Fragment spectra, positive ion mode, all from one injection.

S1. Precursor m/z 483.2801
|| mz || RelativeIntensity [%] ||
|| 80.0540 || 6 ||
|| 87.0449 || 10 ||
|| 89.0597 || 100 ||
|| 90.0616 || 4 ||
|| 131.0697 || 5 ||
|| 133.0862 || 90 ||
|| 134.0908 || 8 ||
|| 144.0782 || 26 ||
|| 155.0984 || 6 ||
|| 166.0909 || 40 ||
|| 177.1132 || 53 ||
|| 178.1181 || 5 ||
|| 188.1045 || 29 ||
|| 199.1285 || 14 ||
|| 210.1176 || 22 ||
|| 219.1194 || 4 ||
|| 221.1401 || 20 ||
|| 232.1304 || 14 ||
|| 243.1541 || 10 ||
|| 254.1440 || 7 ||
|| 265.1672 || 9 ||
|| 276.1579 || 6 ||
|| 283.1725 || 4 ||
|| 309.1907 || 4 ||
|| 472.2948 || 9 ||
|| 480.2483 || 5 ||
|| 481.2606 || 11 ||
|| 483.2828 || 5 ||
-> Small ions: 89.0597 C4H9O2+, 87.0449 C4H7O2+. Often a marker: 89.0597 (polyethylene glycol unit); isomers are possible. Retention time: 3.3 min.

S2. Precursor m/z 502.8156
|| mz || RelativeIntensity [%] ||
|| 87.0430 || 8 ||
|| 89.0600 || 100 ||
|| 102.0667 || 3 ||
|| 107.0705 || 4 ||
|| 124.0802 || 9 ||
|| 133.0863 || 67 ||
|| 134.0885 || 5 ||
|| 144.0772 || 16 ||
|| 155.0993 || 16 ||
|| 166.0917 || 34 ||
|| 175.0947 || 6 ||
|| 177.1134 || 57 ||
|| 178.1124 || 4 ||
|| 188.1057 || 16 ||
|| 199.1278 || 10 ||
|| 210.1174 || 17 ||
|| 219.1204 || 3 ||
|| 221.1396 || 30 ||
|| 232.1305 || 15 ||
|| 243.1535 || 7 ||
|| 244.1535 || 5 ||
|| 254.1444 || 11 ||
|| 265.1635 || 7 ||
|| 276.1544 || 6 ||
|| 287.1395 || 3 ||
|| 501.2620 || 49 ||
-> Small ions: 144.0772 C5H10N3O2+, 89.0600 C4H9O2+. Often a marker: 89.0600 (polyethylene glycol unit); isomers are possible. Retention time: 3.4 min.

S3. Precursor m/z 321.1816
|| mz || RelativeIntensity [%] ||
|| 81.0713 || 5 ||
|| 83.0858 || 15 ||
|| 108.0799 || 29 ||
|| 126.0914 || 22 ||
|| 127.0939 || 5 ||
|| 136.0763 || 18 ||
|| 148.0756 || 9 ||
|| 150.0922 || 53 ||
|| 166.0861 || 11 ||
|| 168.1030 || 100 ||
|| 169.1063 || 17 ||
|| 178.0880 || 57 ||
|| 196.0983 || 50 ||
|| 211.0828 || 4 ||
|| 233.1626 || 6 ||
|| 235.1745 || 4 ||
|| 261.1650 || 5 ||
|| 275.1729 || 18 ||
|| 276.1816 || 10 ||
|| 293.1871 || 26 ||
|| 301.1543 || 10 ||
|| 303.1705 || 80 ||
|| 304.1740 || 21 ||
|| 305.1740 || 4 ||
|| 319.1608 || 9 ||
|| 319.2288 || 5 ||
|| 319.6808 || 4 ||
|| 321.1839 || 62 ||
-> Precursor loses H2O to 303.1705, CO to 293.1871. Small ions: 150.0922 C9H12NO+, 136.0763 C8H10NO+, 126.0914 C7H12NO+, 83.0858 C6H11+. Often a marker: 136.0763 (tyrosine immonium); isomers are possible. Retention time: 3.4 min.

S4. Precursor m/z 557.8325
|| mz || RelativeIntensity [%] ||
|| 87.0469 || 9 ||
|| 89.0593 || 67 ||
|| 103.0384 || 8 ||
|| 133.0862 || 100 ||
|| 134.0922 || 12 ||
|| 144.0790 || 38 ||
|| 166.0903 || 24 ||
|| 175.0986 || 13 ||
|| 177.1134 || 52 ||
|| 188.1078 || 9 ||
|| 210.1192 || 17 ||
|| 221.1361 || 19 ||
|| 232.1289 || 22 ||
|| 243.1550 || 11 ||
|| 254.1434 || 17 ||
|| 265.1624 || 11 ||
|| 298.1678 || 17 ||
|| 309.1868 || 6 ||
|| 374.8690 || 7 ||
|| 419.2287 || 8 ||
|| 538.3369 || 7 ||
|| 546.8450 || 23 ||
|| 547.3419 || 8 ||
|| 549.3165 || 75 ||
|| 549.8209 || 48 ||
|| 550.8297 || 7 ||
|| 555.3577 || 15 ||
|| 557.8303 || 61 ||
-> Small ions: 89.0593 C4H9O2+. Often a marker: 89.0593 (polyethylene glycol unit); isomers are possible. Retention time: 3.5 min.

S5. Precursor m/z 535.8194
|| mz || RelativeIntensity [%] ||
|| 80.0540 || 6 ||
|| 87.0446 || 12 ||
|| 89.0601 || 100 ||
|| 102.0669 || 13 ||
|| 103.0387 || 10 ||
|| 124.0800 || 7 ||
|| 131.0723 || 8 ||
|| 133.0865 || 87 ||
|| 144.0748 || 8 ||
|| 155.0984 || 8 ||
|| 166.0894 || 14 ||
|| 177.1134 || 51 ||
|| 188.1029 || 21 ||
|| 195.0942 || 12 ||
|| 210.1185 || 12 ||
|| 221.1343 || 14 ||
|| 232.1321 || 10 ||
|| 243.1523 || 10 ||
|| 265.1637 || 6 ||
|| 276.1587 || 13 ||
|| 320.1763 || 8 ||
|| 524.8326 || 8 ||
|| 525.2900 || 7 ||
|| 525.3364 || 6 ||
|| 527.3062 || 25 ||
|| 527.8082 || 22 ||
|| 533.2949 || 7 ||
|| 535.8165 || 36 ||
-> Small ions: 103.0387 C4H7O3+, 89.0601 C4H9O2+, 87.0446 C4H7O2+. Often a marker: 89.0601 (polyethylene glycol unit); isomers are possible. Retention time: 3.4 min.

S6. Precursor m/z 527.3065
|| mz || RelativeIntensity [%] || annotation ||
|| 87.0424 || 12 ||  ||
|| 89.0597 || 100 || C4H9O2+ ||
|| 90.0632 || 8 ||  ||
|| 103.0383 || 6 || C4H7O3+ ||
|| 124.0828 || 5 ||  ||
|| 131.0720 || 6 ||  ||
|| 133.0861 || 89 ||  ||
|| 134.0894 || 7 ||  ||
|| 144.0775 || 24 ||  ||
|| 155.1022 || 5 ||  ||
|| 166.0898 || 28 ||  ||
|| 175.0968 || 5 || C8H15O4+ ||
|| 177.1140 || 51 ||  ||
|| 188.1028 || 23 ||  ||
|| 199.1246 || 6 ||  ||
|| 210.1173 || 26 ||  ||
|| 221.1398 || 17 || C10H21O5+ ||
|| 232.1311 || 20 ||  ||
|| 243.1535 || 14 ||  ||
|| 254.1423 || 21 ||  ||
|| 265.1628 || 10 ||  ||
|| 276.1558 || 8 ||  ||
|| 298.1720 || 5 ||  ||
|| 309.1931 || 5 ||  ||
|| 353.2162 || 6 ||  ||
|| 524.2791 || 8 ||  ||
|| 525.2902 || 11 ||  ||
|| 527.3013 || 6 || C24H47O12+ precursor ||
-> Ion formula probably C24H47O12+. This ion alone may not settle the call. Retention time: 3.4 min.

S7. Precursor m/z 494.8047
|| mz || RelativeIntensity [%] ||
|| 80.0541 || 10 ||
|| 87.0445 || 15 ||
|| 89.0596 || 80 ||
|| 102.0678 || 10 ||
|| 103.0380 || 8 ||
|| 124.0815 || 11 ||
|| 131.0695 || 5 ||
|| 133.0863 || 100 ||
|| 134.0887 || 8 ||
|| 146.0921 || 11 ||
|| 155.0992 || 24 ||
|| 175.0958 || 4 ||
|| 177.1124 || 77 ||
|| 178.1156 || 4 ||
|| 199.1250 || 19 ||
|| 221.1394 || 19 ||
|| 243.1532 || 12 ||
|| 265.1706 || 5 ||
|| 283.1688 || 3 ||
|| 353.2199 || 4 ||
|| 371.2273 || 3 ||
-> Small ions: 146.0921 C5H12N3O2+, 89.0596 C4H9O2+, 87.0445 C4H7O2+. Often a marker: 89.0596 (polyethylene glycol unit); isomers are possible. Retention time: 3.4 min.

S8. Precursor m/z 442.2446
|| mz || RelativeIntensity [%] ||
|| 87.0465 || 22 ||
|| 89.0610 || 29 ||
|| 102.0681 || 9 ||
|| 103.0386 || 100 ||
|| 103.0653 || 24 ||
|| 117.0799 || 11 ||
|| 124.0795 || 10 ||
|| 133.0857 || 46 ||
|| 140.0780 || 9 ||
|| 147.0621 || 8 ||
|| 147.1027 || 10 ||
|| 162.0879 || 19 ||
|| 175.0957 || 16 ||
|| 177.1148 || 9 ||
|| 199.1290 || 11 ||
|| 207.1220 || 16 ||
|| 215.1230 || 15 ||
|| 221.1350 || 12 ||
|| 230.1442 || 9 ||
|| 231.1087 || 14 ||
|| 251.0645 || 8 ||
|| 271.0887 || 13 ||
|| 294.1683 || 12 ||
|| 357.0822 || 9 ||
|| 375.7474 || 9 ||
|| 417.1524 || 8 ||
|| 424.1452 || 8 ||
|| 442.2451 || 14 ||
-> Ion formula probably C22H36NO8+. Retention time: 3.3 min.

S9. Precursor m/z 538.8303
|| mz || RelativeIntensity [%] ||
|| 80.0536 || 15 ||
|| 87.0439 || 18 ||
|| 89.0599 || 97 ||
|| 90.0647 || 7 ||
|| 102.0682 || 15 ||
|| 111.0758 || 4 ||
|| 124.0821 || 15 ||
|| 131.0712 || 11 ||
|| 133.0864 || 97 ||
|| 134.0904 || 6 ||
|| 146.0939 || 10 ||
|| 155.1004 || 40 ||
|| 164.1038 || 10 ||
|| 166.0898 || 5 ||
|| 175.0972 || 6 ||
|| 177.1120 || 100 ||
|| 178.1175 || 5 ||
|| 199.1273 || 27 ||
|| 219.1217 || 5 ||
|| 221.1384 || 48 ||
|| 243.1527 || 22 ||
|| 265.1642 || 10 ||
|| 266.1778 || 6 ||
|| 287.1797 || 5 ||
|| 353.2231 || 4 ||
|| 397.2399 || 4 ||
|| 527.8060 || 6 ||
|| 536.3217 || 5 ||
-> Small ions: 131.0712 C6H11O3+, 89.0599 C4H9O2+, 87.0439 C4H7O2+. Often a marker: 89.0599 (polyethylene glycol unit); isomers are possible. Retention time: 3.4 min.

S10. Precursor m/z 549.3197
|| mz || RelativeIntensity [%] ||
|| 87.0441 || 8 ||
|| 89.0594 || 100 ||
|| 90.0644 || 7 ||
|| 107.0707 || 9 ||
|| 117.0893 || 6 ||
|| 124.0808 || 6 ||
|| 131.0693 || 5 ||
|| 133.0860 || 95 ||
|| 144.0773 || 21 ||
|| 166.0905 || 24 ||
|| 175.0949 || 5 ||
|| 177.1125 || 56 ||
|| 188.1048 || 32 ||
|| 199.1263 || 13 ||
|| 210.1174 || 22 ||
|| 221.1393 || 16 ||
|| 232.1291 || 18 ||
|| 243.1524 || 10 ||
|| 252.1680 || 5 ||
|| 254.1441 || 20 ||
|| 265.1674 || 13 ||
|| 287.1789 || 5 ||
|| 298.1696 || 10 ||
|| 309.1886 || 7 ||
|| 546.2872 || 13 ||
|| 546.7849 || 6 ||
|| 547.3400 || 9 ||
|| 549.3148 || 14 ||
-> Small ions: 144.0773 C5H10N3O2+, 107.0707 C4H11O3+, 89.0594 C4H9O2+, 87.0441 C4H7O2+. Often a marker: 89.0594 (polyethylene glycol unit); isomers are possible. Retention time: 3.4 min.

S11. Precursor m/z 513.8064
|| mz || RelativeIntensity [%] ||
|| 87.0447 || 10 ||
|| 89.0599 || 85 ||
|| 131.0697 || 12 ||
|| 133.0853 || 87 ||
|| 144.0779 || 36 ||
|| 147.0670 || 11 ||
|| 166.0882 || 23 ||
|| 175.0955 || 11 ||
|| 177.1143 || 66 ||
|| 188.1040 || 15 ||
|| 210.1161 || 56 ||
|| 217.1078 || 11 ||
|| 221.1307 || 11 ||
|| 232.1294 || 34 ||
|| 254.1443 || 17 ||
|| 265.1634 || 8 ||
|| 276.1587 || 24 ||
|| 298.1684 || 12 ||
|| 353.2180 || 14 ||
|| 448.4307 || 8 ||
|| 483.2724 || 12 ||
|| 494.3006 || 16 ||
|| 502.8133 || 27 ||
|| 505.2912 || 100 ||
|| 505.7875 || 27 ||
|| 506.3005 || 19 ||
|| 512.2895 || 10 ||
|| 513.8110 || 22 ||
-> Small ions: 147.0670 C7H7N4+, 89.0599 C4H9O2+, 87.0447 C4H7O2+. Often a marker: 89.0599 (polyethylene glycol unit); isomers are possible. Retention time: 3.4 min.

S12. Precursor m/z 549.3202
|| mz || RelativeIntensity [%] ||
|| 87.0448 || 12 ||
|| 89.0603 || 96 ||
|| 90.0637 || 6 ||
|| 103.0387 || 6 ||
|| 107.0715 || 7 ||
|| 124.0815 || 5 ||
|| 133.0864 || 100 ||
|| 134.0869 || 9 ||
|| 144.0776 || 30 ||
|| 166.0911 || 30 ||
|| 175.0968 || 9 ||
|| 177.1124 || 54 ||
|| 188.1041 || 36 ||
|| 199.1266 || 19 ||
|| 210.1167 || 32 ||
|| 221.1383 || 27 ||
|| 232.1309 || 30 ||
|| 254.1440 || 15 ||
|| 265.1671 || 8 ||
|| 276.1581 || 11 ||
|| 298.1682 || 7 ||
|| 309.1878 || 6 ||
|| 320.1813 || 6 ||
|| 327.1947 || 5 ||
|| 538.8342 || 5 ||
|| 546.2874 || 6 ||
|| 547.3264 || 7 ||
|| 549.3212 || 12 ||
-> Small ions: 103.0387 C4H7O3+, 89.0603 C4H9O2+, 87.0448 C4H7O2+. Often a marker: 89.0603 (polyethylene glycol unit); isomers are possible. Retention time: 3.5 min.

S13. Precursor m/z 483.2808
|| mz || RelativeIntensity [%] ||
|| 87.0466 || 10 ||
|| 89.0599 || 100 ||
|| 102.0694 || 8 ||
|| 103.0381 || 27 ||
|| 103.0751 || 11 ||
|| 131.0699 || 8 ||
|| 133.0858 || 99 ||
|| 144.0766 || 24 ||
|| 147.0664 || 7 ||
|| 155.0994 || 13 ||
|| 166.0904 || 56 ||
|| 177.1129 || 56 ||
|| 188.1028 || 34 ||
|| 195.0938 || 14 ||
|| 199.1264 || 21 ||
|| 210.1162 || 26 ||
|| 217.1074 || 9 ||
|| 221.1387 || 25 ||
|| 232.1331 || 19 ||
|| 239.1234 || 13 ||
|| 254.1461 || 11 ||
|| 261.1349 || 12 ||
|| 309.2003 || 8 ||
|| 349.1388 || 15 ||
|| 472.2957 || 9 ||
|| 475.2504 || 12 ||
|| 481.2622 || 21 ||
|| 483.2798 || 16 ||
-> Ion formula probably C22H43O11+. This ion alone may not settle the call. Retention time: 3.4 min.

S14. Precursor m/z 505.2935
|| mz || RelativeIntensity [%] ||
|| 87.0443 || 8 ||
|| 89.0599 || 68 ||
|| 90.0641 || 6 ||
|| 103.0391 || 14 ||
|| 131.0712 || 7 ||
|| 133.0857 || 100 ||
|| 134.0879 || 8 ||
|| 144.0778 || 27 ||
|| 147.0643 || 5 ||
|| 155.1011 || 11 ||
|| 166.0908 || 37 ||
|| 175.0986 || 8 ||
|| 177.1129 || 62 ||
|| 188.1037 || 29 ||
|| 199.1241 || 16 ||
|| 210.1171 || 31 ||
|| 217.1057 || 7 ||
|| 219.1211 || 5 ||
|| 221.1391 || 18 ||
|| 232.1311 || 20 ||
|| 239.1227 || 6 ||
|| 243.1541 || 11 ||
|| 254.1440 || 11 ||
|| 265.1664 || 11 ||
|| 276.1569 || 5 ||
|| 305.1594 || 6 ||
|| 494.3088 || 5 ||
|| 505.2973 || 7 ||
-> Small ions: 131.0712 C6H11O3+, 103.0391 C4H7O3+, 89.0599 C4H9O2+, 87.0443 C4H7O2+. Often a marker: 89.0599 (polyethylene glycol unit); isomers are possible. Retention time: 3.4 min.

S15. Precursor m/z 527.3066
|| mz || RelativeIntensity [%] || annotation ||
|| 87.0451 || 18 || C4H7O2+ ||
|| 89.0601 || 100 || C4H9O2+ ||
|| 90.0643 || 14 ||  ||
|| 103.0389 || 19 || C4H7O3+ ||
|| 117.0917 || 9 || C6H13O2+ ||
|| 131.0703 || 6 || C6H11O3+ ||
|| 133.0863 || 90 ||  ||
|| 144.0770 || 23 ||  ||
|| 155.1006 || 9 ||  ||
|| 166.0912 || 26 ||  ||
|| 177.1123 || 63 || C8H17O4+ ||
|| 188.1038 || 33 ||  ||
|| 191.0920 || 8 || C8H15O5+ ||
|| 199.1329 || 6 || C11H19O3+ ||
|| 210.1181 || 26 ||  ||
|| 217.1062 || 12 ||  ||
|| 221.1403 || 16 ||  ||
|| 225.0886 || 7 ||  ||
|| 232.1299 || 23 ||  ||
|| 243.1548 || 12 ||  ||
|| 261.1352 || 12 ||  ||
|| 265.1650 || 6 || C12H25O6+ ||
|| 283.1792 || 9 ||  ||
|| 397.2440 || 7 || C18H37O9+ ||
|| 501.2564 || 8 ||  ||
|| 524.2743 || 7 ||  ||
|| 525.2855 || 16 ||  ||
|| 527.3025 || 6 || C24H47O12+ precursor ||
-> Ion formula probably C24H47O12+. This ion alone may not settle the call. Retention time: 3.4 min.

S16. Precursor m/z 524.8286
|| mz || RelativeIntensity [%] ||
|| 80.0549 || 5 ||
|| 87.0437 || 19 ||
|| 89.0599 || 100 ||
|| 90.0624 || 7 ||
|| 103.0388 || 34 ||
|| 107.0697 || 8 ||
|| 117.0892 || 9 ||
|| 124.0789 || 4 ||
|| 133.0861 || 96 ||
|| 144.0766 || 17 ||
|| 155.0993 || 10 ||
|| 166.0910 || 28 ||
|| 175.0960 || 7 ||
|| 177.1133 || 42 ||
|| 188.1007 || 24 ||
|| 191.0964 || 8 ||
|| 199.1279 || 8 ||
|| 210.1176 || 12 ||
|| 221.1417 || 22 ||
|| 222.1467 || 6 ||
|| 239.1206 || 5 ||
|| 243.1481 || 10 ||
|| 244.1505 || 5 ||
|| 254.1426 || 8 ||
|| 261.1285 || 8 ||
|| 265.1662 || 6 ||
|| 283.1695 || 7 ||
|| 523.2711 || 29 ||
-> Small ions: 144.0766 C5H10N3O2+, 103.0388 C4H7O3+, 89.0599 C4H9O2+, 87.0437 C4H7O2+. Often a marker: 89.0599 (polyethylene glycol unit); isomers are possible. Retention time: 3.4 min.

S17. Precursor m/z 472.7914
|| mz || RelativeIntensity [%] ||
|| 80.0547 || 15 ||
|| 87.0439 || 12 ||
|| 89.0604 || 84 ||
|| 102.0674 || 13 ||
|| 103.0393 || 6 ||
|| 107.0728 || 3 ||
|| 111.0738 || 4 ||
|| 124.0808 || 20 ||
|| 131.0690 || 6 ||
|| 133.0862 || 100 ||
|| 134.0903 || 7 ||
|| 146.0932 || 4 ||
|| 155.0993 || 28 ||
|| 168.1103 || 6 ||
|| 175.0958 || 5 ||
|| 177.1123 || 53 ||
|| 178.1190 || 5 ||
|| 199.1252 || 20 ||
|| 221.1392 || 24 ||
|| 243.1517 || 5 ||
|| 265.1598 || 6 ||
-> Small ions: 103.0393 C4H7O3+, 89.0604 C4H9O2+, 87.0439 C4H7O2+. Often a marker: 89.0604 (polyethylene glycol unit); isomers are possible. Retention time: 3.3 min.

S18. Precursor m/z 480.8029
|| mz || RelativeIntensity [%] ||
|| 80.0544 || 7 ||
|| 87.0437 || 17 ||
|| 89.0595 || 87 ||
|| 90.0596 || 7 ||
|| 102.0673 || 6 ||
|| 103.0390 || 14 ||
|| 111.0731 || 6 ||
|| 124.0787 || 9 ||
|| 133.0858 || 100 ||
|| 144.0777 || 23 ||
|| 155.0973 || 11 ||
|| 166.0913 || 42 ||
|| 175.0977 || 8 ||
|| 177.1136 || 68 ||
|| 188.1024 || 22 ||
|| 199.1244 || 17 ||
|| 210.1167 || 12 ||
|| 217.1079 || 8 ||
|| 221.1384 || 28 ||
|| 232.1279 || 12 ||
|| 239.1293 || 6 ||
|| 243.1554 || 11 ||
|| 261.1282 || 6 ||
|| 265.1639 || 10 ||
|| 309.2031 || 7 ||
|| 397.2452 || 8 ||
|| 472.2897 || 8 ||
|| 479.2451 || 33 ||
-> Small ions: 103.0390 C4H7O3+, 89.0595 C4H9O2+, 87.0437 C4H7O2+. Often a marker: 89.0595 (polyethylene glycol unit); isomers are possible. Retention time: 3.3 min.

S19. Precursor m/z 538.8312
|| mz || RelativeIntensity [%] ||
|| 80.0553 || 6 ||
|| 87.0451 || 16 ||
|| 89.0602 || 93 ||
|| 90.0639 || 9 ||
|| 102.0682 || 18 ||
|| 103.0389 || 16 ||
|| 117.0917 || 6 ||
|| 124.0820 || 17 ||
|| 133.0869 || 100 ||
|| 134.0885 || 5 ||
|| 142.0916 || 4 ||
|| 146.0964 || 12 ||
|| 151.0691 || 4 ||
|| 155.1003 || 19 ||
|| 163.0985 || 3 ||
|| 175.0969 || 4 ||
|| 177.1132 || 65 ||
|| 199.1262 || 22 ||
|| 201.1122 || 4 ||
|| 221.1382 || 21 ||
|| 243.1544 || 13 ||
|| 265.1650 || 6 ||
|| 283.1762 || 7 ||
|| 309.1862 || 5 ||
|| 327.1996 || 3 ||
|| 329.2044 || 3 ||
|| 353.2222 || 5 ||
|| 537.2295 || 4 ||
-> Small ions: 146.0964 C10H12N+, 117.0917 C6H13O2+, 103.0389 C4H7O3+, 89.0602 C4H9O2+. Often a marker: 89.0602 (polyethylene glycol unit); isomers are possible. Retention time: 3.5 min.

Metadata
Organism: Homo sapiens
MS platform: maXis
Study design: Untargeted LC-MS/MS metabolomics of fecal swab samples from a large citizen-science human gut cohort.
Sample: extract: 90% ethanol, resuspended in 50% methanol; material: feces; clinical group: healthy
Data set: AmericanGut3K dataset
Tags: Fecal
